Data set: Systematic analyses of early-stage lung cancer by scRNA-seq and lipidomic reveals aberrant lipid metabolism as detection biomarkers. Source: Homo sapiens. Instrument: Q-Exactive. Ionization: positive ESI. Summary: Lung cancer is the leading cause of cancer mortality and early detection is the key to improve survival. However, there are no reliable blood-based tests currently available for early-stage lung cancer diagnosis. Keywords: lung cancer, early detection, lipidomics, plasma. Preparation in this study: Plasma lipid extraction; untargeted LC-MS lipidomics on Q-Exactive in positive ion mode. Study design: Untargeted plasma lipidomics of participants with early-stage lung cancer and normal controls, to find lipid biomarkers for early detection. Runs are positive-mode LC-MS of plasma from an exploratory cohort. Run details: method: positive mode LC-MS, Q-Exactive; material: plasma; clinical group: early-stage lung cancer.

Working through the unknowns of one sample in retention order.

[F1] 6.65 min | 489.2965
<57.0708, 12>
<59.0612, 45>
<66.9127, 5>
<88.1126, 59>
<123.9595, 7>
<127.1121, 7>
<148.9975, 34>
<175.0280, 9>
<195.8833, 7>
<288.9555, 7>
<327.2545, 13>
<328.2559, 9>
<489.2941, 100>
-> Likely formula C23H47O7P ([M+Na]+, ion C23H47NaO7P+).

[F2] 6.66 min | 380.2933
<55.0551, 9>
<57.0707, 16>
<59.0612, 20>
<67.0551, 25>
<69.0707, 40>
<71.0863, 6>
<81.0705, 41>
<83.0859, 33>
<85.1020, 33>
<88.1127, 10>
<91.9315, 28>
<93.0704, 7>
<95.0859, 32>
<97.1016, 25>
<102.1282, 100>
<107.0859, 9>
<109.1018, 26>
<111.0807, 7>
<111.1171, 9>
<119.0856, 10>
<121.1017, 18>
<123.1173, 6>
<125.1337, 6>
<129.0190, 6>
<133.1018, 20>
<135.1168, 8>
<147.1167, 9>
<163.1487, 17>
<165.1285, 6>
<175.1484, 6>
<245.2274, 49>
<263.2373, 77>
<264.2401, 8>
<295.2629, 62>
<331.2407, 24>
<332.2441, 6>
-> Fragments with one fitting formula: 163.1487 C12H19+, 133.1018 C10H13+, 125.1337 C9H17+, 123.1173 C9H15+, 121.1017 C9H13+, 119.0856 C9H11+, 111.1171 C8H15+, 109.1018 C8H13+, 107.0859 C8H11+, 102.1282 C6H16N+, 97.1016 C7H13+, 95.0859 C7H11+, 93.0704 C7H9+, 88.1127 C5H14N+, 85.1020 C6H13+, 83.0859 C6H11+, 81.0705 C6H9+, 71.0863 C5H11+, 69.0707 C5H9+, 67.0551 C5H7+, 59.0612 C2H7N2+, 57.0707 C4H9+, 55.0551 C4H7+. Tentative formulas, best first: C19H43NO4P+ (91% of fragment height). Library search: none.

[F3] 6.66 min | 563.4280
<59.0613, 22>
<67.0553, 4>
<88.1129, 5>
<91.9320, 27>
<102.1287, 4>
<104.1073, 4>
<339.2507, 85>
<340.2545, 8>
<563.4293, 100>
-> Fragments with one fitting formula: 88.1129 C5H14N+, 59.0613 C2H7N2+. Formula: undetermined. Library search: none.

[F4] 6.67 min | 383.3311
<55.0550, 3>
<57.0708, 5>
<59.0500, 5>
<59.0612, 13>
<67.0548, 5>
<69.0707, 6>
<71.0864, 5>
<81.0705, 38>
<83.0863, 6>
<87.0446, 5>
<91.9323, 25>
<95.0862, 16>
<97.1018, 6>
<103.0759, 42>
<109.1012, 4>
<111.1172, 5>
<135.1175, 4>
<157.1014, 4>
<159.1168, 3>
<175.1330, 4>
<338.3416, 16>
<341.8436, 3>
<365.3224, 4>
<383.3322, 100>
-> Composition C27H43O+; not identified further. A better scan would help confirm this.

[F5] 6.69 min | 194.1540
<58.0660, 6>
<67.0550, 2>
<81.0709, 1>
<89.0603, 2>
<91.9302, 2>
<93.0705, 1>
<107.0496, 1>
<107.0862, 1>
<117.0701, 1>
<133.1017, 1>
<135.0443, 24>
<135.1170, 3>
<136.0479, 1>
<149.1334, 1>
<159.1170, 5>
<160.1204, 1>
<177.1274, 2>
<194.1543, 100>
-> Likely formula C12H19NO ([M+H]+, ion C12H20NO+).

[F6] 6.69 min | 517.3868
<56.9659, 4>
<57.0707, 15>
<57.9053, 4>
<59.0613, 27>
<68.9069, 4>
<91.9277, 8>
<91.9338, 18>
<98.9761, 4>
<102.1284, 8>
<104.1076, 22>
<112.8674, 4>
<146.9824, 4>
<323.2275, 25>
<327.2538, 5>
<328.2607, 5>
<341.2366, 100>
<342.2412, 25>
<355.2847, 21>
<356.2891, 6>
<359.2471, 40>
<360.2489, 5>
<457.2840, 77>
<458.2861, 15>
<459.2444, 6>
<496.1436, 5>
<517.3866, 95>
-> Tentative composition C30H54NaO5+. This spectrum alone may not be enough to confirm it. Some main peaks are unassigned, so the spectrum may be mixed.

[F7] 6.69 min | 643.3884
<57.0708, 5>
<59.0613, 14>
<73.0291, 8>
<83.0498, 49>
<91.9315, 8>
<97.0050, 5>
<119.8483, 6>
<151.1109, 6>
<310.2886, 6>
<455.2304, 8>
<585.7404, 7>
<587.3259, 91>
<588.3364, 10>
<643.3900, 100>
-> Mass differences fit C4H8 to 587.3259. Fragments with one fitting formula: 73.0291 C3H5O2+, 59.0613 C2H7N2+, 57.0708 C4H9+. Formula: undetermined. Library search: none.

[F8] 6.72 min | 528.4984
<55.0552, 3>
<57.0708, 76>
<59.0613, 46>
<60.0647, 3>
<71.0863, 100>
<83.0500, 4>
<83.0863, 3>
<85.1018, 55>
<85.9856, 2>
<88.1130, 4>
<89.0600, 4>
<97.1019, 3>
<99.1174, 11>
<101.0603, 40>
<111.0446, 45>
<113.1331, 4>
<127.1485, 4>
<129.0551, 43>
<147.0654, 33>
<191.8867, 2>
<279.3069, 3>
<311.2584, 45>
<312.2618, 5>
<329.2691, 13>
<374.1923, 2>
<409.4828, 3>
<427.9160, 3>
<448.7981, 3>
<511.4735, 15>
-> Likely formula C32H62O4 ([M+NH4]+, ion C32H66NO4+). Likely class: Fatty Acyls.
Chance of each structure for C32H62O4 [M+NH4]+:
bis(11-methyldodecyl) hexanedioate, CC(C)CCCCCCCCCCOC(=O)CCCCC(=O)OCCCCCCCCCCC(C)C (16%)
ditridecyl hexanedioate, CCCCCCCCCCCCCOC(=O)CCCCC(=O)OCCCCCCCCCCCCC (12%)
none of these (72%)
Peaks:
511.4735 C32H63O4+ (loss of NH3)
329.2691 C19H37O4+
147.0654 C6H11O4+
129.0551 C6H9O3+
113.1331 C8H17+
111.0446 C6H7O2+
101.0603 C5H9O2+
99.1174 C7H15+
85.1018 C6H13+
83.0500 C5H7O+
71.0863 C5H11+
57.0708 C4H9+

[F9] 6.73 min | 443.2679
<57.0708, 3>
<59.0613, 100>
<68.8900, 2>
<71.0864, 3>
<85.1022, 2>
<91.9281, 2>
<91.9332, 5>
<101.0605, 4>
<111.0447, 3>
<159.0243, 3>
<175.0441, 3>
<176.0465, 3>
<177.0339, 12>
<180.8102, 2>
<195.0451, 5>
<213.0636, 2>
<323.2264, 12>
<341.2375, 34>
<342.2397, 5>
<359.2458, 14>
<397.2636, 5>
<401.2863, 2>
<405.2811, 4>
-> Fragments with one fitting formula: 59.0613 C2H7N2+. Tentative formulas, best first: C21H39N4O4S+ (84% of fragment height). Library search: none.

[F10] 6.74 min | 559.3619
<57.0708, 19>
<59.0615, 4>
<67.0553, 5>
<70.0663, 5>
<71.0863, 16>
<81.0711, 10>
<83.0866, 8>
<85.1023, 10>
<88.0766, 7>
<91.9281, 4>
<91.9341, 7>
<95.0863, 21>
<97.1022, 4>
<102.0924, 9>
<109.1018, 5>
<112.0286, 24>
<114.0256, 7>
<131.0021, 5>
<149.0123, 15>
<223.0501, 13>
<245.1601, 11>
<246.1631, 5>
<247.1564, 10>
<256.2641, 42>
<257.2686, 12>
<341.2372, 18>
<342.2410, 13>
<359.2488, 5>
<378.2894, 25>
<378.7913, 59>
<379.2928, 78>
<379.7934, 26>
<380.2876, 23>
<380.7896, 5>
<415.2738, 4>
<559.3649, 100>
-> Fragments with one fitting formula: 109.1018 C8H13+, 102.0924 C5H12NO+, 97.1022 C7H13+, 95.0863 C7H11+, 88.0766 C4H10NO+, 85.1023 C6H13+, 83.0866 C6H11+, 81.0711 C6H9+, 71.0863 C5H11+, 70.0663 C4H8N+, 67.0553 C5H7+, 57.0708 C4H9+. Formula: undetermined. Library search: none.

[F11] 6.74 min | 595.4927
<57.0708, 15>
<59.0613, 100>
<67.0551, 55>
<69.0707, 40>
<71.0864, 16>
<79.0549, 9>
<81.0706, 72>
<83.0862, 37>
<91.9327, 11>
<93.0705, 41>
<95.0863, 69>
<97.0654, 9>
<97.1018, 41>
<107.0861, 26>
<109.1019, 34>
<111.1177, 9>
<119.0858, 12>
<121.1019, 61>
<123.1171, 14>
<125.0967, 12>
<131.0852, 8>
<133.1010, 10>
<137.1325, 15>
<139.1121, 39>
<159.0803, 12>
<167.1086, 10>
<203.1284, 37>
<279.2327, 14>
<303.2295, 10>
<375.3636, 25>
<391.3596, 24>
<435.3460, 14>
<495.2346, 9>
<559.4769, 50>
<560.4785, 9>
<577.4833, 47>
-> Tentative composition C36H67O6+.
Peaks:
577.4833 C36H65O5+ (loss of H2O)
559.4769 C36H63O4+ (loss of 2 H2O)
435.3460 C27H47O4+
391.3596 C26H47O2+
375.3636 C26H47O+
279.2327 C18H31O2+
203.1284 C10H19O4+
167.1086 C10H15O2+
159.0803 C11H11O+
139.1121 C9H15O+
137.1325 C10H17+
133.1010 C10H13+
131.0852 C10H11+
125.0967 C8H13O+
123.1171 C9H15+
121.1019 C9H13+
119.0858 C9H11+
111.1177 C8H15+
109.1019 C8H13+
107.0861 C8H11+
97.1018 C7H13+
97.0654 C6H9O+
95.0863 C7H11+
93.0705 C7H9+
83.0862 C6H11+
81.0706 C6H9+
79.0549 C6H7+
71.0864 C5H11+
69.0707 C5H9+
67.0551 C5H7+
57.0708 C4H9+

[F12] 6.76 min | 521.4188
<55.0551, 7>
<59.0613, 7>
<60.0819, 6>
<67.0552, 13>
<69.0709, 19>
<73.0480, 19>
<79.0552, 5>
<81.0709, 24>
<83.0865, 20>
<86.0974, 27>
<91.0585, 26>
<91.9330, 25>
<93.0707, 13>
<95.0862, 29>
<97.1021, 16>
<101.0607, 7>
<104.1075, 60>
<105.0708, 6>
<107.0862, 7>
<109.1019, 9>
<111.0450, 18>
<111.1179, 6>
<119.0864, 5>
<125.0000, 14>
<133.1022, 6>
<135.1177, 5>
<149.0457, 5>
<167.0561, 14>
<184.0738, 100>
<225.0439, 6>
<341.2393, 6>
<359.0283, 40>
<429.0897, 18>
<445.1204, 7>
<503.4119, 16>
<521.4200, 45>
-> Mass differences fit H2O to 503.4119. Fragments with one fitting formula: 135.1177 C10H15+, 133.1022 C10H13+, 119.0864 C9H11+, 111.1179 C8H15+, 109.1019 C8H13+, 107.0862 C8H11+, 105.0708 C8H9+, 104.1075 C5H14NO+, 101.0607 C5H9O2+, 97.1021 C7H13+, 95.0862 C7H11+, 93.0707 C7H9+, 86.0974 C5H12N+, 83.0865 C6H11+, 81.0709 C6H9+, 79.0552 C6H7+, 69.0709 C5H9+, 67.0552 C5H7+, 60.0819 C3H10N+, 59.0613 C2H7N2+, 55.0551 C4H7+. Formula: undetermined. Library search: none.

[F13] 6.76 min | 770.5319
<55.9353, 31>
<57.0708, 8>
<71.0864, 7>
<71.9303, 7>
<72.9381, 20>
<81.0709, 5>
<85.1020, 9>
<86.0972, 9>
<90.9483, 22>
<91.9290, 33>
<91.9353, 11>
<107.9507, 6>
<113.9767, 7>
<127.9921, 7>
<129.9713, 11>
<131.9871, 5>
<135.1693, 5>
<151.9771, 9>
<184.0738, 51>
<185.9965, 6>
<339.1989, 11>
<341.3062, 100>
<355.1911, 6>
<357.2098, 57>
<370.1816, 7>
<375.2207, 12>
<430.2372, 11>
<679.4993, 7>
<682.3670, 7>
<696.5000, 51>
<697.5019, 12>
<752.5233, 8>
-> Fragments with one fitting formula: 86.0972 C5H12N+, 85.1020 C6H13+, 81.0709 C6H9+, 71.0864 C5H11+, 57.0708 C4H9+. Formula: undetermined. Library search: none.

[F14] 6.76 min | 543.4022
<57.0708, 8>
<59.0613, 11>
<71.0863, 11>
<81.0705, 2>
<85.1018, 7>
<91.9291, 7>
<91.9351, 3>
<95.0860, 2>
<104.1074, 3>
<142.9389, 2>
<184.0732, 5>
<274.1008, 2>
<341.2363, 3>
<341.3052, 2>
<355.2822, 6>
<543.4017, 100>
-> Fragments with one fitting formula: 104.1074 C5H14NO+, 95.0860 C7H11+, 85.1018 C6H13+, 81.0705 C6H9+, 71.0863 C5H11+, 59.0613 C2H7N2+, 57.0708 C4H9+. Formula: undetermined. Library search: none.

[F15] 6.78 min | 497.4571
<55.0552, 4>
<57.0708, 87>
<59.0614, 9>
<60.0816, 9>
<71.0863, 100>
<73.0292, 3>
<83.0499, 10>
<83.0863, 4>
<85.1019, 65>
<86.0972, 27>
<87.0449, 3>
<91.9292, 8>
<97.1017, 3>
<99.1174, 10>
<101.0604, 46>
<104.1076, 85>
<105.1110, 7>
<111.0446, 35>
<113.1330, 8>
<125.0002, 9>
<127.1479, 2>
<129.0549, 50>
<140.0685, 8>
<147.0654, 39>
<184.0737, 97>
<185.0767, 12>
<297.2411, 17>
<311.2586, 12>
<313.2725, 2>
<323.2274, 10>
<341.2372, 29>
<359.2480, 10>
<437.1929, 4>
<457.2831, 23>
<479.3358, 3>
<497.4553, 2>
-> Fragments with one fitting formula: 113.1330 C8H17+, 104.1076 C5H14NO+, 99.1174 C7H15+, 86.0972 C5H12N+, 85.1019 C6H13+, 71.0863 C5H11+, 60.0816 C3H10N+, 59.0614 C2H7N2+, 57.0708 C4H9+. Formula: undetermined. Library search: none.
